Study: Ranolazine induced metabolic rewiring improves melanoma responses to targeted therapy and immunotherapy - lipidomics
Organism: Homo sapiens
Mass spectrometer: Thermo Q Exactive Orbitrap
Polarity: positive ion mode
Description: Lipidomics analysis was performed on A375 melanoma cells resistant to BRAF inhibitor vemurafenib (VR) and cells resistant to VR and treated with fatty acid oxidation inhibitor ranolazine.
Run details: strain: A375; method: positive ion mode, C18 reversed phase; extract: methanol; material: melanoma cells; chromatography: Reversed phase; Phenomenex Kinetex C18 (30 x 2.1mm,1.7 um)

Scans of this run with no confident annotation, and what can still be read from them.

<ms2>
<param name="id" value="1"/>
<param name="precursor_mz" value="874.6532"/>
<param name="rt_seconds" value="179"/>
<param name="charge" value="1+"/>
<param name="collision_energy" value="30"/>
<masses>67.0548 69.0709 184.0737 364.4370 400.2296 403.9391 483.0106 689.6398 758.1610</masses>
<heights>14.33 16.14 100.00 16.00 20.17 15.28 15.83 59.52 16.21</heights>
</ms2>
C48H93NO10P+; most likely C48H92NO10P as [M+H]+. No structure assigned. Class: Glycerophospholipids. Confidence 0.82.
Fragment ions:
- m/z 67.0548 C5H7+
- m/z 69.0709 C5H9+
- m/z 184.0737 C5H15NO4P+
- m/z 400.2296 C27H30NO2+

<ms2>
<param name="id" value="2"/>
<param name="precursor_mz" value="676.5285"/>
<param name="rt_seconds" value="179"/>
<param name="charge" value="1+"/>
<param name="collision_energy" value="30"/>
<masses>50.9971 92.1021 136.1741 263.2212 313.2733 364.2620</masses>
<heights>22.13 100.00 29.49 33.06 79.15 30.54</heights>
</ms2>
Tentative composition C37H75NO7P+. Some main peaks are unassigned, so the spectrum may be mixed.

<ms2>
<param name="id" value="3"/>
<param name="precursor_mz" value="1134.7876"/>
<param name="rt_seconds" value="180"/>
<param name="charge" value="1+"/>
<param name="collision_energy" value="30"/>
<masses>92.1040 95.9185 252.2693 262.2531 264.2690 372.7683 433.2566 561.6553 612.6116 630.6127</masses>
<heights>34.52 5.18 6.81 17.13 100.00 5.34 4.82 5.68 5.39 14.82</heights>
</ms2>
The ion is C60H112NO18+. This scan alone may not settle the call.

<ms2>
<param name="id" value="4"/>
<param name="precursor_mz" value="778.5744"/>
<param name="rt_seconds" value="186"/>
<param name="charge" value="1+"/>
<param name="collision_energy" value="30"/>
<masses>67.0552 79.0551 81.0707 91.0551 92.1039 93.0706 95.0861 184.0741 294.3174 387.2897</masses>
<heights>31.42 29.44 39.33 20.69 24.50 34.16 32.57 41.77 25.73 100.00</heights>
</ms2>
The ion is C45H81NO7P+. Class: Glycerophospholipids. Confidence 1.00.
Fragment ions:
- m/z 67.0552 C5H7+
- m/z 79.0551 C6H7+
- m/z 81.0707 C6H9+
- m/z 91.0551 C7H7+
- m/z 93.0706 C7H9+
- m/z 95.0861 C7H11+
- m/z 184.0741 C5H15NO4P+
- m/z 294.3174 C20H40N+

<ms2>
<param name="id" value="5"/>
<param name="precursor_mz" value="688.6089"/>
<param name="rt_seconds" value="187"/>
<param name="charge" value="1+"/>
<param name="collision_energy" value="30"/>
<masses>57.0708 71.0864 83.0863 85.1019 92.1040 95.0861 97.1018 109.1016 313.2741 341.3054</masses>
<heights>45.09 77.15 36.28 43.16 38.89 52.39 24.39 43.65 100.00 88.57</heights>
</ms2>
C40H82NO7+; most likely C40H78O7 as [M+NH4]+. No structure assigned. Class: Glycerolipids. Confidence 0.98.
Ranked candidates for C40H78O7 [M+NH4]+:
- CCCCCCCCCCCCCCCCCC(=O)OCC(O)COCC(O)COC(=O)CCCCCCCCCCCCCCC (in silico) (0.08)
- CCCCCCCCCCCCCCCCCC(=O)OCC(CO)OC(CO)COC(=O)CCCCCCCCCCCCCCC (0.06)
- CC(C)CCCCCCCCCCCCCCC(=O)OCC(O)COCC(O)COC(=O)CCCCCCCCCCCCC(C)C (in silico) (0.05)
- something else (0.81)
Fragment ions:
- m/z 57.0708 C4H9+
- m/z 71.0864 C5H11+
- m/z 83.0863 C6H11+
- m/z 85.1019 C6H13+
- m/z 95.0861 C7H11+
- m/z 97.1018 C7H13+
- m/z 109.1016 C8H13+

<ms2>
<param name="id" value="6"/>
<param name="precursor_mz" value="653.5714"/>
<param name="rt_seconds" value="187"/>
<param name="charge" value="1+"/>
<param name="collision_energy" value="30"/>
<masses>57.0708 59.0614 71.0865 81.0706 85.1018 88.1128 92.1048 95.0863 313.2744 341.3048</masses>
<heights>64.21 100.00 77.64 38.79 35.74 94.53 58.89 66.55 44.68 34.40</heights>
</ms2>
Tentative composition C40H77O6+. Confidence 0.88.
Fragment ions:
- m/z 57.0708 C4H9+
- m/z 71.0865 C5H11+
- m/z 81.0706 C6H9+
- m/z 85.1018 C6H13+
- m/z 95.0863 C7H11+
- m/z 313.2744 C19H37O3+

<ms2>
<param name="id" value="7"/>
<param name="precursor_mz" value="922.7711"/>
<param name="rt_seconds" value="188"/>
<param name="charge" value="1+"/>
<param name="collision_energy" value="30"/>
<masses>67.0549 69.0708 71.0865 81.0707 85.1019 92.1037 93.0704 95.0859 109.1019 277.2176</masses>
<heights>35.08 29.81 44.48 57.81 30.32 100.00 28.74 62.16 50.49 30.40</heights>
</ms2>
By mass alone: 109.1019 C8H13+, 95.0859 C7H11+, 93.0704 C7H9+, 85.1019 C6H13+, 81.0707 C6H9+, 71.0865 C5H11+, 69.0708 C5H9+, 67.0549 C5H7+.

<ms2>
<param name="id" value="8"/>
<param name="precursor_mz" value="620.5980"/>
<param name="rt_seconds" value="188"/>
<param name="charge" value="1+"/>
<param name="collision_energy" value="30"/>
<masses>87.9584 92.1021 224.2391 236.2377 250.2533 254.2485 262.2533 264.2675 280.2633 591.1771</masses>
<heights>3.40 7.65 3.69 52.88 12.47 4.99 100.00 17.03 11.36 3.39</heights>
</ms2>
The ion is C40H78NO3+.

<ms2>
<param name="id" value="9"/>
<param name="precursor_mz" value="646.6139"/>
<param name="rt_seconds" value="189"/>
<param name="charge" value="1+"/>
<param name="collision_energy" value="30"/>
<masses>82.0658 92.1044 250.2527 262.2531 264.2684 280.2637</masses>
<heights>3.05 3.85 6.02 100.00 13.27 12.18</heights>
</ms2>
Tentative composition C42H80NO3+. This ion alone may not settle the call.

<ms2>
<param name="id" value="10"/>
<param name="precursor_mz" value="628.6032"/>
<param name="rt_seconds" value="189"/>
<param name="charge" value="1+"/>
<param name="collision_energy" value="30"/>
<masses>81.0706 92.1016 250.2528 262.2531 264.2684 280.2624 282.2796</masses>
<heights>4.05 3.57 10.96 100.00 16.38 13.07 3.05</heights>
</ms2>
The ion is C42H78NO2+. This ion alone may not settle the call.

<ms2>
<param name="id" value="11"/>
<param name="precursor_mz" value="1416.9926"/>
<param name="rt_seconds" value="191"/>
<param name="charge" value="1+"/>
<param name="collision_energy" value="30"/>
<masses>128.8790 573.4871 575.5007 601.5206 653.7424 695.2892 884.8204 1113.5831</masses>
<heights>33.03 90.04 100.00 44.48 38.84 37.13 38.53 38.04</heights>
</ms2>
Tentative composition C77H144NO17P2+. Some main peaks are unassigned, so the spectrum may be mixed.

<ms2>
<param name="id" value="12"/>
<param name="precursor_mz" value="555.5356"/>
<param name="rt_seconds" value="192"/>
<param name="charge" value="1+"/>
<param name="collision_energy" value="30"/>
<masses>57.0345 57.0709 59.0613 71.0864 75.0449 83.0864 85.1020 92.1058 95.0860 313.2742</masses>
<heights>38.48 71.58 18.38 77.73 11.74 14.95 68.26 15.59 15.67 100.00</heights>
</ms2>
The ion is C35H71O4+. Confidence 1.00.
Fragment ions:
- m/z 57.0345 C3H5O+
- m/z 57.0709 C4H9+
- m/z 71.0864 C5H11+
- m/z 75.0449 C3H7O2+
- m/z 83.0864 C6H11+
- m/z 85.1020 C6H13+
- m/z 95.0860 C7H11+

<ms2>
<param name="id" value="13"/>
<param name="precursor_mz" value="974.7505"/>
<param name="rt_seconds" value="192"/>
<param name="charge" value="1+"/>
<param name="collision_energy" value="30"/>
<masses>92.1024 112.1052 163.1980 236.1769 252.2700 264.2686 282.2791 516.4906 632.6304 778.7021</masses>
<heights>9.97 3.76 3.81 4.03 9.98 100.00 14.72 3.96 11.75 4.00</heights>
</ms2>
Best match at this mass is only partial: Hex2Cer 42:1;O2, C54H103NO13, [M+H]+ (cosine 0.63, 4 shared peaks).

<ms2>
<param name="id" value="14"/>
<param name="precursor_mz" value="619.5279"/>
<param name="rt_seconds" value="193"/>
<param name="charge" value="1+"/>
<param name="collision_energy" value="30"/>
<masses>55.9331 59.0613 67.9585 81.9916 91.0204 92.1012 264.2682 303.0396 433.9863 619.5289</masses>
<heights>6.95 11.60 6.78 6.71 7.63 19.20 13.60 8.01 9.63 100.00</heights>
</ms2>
The ion is C37H72NaO5+. This ion alone may not settle the call.

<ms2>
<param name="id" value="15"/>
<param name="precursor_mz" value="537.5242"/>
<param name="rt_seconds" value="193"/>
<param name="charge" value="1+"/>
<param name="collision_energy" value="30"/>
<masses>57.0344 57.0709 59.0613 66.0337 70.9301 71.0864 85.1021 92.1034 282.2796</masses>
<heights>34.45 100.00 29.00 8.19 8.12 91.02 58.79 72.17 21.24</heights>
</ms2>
Tentative composition C35H69O3+.
Fragment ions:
- m/z 57.0344 C3H5O+
- m/z 57.0709 C4H9+
- m/z 71.0864 C5H11+
- m/z 85.1021 C6H13+
